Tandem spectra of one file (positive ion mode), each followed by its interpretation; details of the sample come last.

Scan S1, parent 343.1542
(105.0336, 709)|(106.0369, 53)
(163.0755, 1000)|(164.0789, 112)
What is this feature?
[M+H]+ of C20H22O5; best candidate, uncertain: Di(propylene glycol) dibenzoate, CC(COCC(C)OC(=O)c1ccccc1)OC(=O)c1ccccc1. Likely class: Benzene and substituted derivatives. tR 248 s.
Possible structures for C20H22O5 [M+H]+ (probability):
Di(propylene glycol) dibenzoate, CC(COCC(C)OC(=O)c1ccccc1)OC(=O)c1ccccc1 (61%)
2-(2-benzoyloxypropoxy)propyl benzoate, CC(COC(=O)c1ccccc1)OCC(C)OC(=O)c1ccccc1 (11%)
3-(3-benzoyloxypropoxy)propyl benzoate, O=C(OCCCOCCCOC(=O)c1ccccc1)c1ccccc1 (10%)
2-(1-benzoyloxypropan-2-yloxy)propyl benzoate, CC(COC(=O)c1ccccc1)OC(C)COC(=O)c1ccccc1 (9%)
other (9%)
Peaks:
105.0336 C7H5O+
163.0755 C10H11O2+

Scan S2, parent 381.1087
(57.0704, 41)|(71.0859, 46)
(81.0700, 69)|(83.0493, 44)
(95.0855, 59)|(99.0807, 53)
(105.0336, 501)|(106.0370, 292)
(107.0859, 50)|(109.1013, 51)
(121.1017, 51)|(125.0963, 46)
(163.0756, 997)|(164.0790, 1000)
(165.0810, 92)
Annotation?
Tentative composition C20H22KO5+. tR 249 s.
Peaks:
57.0704 C4H9+
71.0859 C5H11+
81.0700 C6H9+
83.0493 C5H7O+
95.0855 C7H11+
99.0807 C6H11O+
105.0336 C7H5O+
107.0859 C8H11+
109.1013 C8H13+
121.1017 C9H13+
125.0963 C8H13O+
163.0756 C10H11O2+

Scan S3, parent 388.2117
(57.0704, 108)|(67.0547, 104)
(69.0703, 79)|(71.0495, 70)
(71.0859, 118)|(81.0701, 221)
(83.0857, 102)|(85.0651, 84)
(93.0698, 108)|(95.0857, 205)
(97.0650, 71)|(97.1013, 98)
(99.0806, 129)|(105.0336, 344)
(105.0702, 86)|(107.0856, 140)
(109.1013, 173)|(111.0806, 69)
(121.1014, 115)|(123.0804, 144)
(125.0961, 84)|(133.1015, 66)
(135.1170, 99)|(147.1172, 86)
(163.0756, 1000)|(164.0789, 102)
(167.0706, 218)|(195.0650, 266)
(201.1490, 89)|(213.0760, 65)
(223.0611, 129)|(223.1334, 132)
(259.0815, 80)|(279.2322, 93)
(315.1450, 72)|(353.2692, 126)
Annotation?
The ion is C22H30NO5+. This scan alone may not settle the call. tR 249 s.
Peaks:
57.0704 C4H9+
67.0547 C5H7+
69.0703 C5H9+
71.0495 C4H7O+
71.0859 C5H11+
81.0701 C6H9+
83.0857 C6H11+
85.0651 C5H9O+
93.0698 C7H9+
95.0857 C7H11+
97.0650 C6H9O+
97.1013 C7H13+
99.0806 C6H11O+
105.0336 C7H5O+
105.0702 C8H9+
107.0856 C8H11+
109.1013 C8H13+
111.0806 C7H11O+
121.1014 C9H13+
125.0961 C8H13O+
133.1015 C10H13+
135.1170 C10H15+
147.1172 C11H15+
163.0756 C10H11O2+
167.0706 C9H11O3+
195.0650 C10H11O4+
201.1490 C11H21O3+
213.0760 C10H13O5+
223.0611 C11H11O5+
223.1334 C13H19O3+

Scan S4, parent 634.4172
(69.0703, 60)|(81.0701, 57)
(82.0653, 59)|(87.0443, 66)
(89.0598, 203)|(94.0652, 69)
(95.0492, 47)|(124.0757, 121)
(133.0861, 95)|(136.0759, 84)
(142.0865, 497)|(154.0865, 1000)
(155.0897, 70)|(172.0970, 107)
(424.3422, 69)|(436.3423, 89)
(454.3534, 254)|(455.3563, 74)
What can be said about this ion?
Losses from the precursor: C6H12O6 to 454.3534. Low-mass fragments fit 94.0652 C6H8N+, 89.0598 C4H9O2+, 87.0443 C4H7O2+, 82.0653 C5H8N+, 81.0701 C6H9+, 69.0703 C5H9+. Often a marker: 89.0598 (polyethylene glycol unit); isomers are possible. Tentative formulas, best first: C32H60NO11+ (score 0.39, explains 92%). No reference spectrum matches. tR 248 s.

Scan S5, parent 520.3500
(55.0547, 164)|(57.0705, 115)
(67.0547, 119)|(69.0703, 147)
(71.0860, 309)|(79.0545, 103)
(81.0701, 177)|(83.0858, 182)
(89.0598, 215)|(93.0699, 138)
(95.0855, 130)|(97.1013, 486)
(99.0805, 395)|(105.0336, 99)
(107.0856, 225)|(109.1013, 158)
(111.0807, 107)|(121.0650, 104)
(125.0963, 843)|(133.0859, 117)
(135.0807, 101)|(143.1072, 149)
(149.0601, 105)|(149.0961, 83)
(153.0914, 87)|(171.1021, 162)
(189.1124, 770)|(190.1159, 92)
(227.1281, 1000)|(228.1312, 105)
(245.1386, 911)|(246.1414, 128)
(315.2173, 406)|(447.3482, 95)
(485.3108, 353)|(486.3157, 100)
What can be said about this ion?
C26H50NO9+; most likely C26H46O9 as [M+NH4]+. No structure assigned. tR 248 s.
Peaks:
55.0547 C4H7+
57.0705 C4H9+
67.0547 C5H7+
69.0703 C5H9+
71.0860 C5H11+
79.0545 C6H7+
81.0701 C6H9+
83.0858 C6H11+
89.0598 C4H9O2+
93.0699 C7H9+
95.0855 C7H11+
97.1013 C7H13+
99.0805 C6H11O+
105.0336 C7H5O+
107.0856 C8H11+
109.1013 C8H13+
111.0807 C7H11O+
121.0650 C8H9O+
125.0963 C8H13O+
133.0859 C6H13O3+
135.0807 C9H11O+
143.1072 C8H15O2+
149.0601 C9H9O2+
149.0961 C10H13O+
153.0914 C9H13O2+
171.1021 C9H15O3+
189.1124 C9H17O4+
227.1281 C12H19O4+
245.1386 C12H21O5+
315.2173 C17H31O5+
485.3108 C26H45O8+

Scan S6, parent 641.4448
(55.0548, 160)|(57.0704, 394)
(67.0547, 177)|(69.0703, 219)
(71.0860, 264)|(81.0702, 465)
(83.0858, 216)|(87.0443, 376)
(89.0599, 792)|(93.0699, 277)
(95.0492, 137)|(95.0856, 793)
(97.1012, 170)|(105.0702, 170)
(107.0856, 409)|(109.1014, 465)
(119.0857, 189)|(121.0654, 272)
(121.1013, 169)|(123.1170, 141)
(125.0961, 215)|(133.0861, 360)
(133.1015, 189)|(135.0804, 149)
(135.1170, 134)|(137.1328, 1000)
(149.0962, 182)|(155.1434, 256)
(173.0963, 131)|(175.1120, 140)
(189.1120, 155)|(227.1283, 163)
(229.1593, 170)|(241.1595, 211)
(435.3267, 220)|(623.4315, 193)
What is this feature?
Low-mass fragments fit 137.1328 C10H17+, 135.1170 C10H15+, 133.1015 C10H13+, 123.1170 C9H15+, 121.1013 C9H13+, 121.0654 C8H9O+, 119.0857 C9H11+, 109.1014 C8H13+, 107.0856 C8H11+, 105.0702 C8H9+, 97.1012 C7H13+, 95.0856 C7H11+, 93.0699 C7H9+, 89.0599 C4H9O2+, 87.0443 C4H7O2+, 83.0858 C6H11+, 81.0702 C6H9+, 71.0860 C5H11+, 69.0703 C5H9+, 67.0547 C5H7+, 57.0704 C4H9+, 55.0548 C4H7+. Often a marker: 89.0599 (polyethylene glycol unit); isomers are possible. No formula scored well. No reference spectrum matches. tR 247 s.

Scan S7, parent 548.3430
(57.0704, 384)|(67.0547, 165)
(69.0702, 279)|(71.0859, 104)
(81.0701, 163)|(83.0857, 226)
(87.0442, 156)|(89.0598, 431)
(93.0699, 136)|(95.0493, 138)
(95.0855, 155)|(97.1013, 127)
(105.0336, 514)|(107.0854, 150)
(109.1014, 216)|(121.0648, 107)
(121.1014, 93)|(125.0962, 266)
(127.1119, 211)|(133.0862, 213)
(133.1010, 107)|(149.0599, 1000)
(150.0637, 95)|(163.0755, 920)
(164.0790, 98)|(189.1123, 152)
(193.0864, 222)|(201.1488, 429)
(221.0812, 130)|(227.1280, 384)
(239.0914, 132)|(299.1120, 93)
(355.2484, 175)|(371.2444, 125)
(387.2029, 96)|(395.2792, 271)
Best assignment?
Tentative composition C27H50NO10+. tR 248 s.
Possible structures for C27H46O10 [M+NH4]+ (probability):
18-O-b-Glucopyranoside of protoconstipaticacid, C=C1C(=O)OC(CCCCCCCCCCCCCC(C)OC2OC(CO)C(O)C(O)C2O)C1C(=O)O (8%)
CCCCOCCOCCOCCOCCOCCOCCOCCOCCOC(=O)c1ccccc1 (7%)
other (85%)
Peaks:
57.0704 C4H9+
67.0547 C5H7+
69.0702 C5H9+
71.0859 C5H11+
81.0701 C6H9+
83.0857 C6H11+
87.0442 C4H7O2+
89.0598 C4H9O2+
93.0699 C7H9+
95.0493 C6H7O+
95.0855 C7H11+
97.1013 C7H13+
105.0336 C7H5O+
107.0854 C8H11+
109.1014 C8H13+
121.0648 C8H9O+
121.1014 C9H13+
125.0962 C8H13O+
127.1119 C8H15O+
133.0862 C6H13O3+
133.1010 C10H13+
149.0599 C9H9O2+
163.0755 C10H11O2+
189.1123 C9H17O4+
193.0864 C11H13O3+
201.1488 C11H21O3+
221.0812 C12H13O4+
227.1280 C12H19O4+
239.0914 C12H15O5+
299.1120 C14H19O7+
355.2484 C20H35O5+
371.2444 C20H35O6+
387.2029 C19H31O8+
395.2792 C23H39O5+

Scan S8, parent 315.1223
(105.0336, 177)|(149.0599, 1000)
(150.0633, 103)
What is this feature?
[M+H]+ of C18H18O5, probably Diethylene glycol dibenzoate, O=C(OCCOCCOC(=O)c1ccccc1)c1ccccc1. tR 248 s.
Possible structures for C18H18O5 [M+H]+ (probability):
Diethylene glycol dibenzoate, O=C(OCCOCCOC(=O)c1ccccc1)c1ccccc1 (84%)
other (16%)
Peaks:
105.0336 C7H5O+ benzoyl
149.0599 C9H9O2+ (*CCOC(=O)c1ccccc1)

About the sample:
Organism: Homo sapiens
Mass spectrometer: Q Exactive
Study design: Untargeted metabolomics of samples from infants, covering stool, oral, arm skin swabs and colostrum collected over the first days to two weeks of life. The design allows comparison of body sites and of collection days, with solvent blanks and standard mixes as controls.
This injection: time: day 1; material: arm skin swab; method: C18 reverse phase, positive ESI, Q Exactive; extract: ethanol-water (9:1)
Keywords: SEED, untargeted metabolomics, fecal
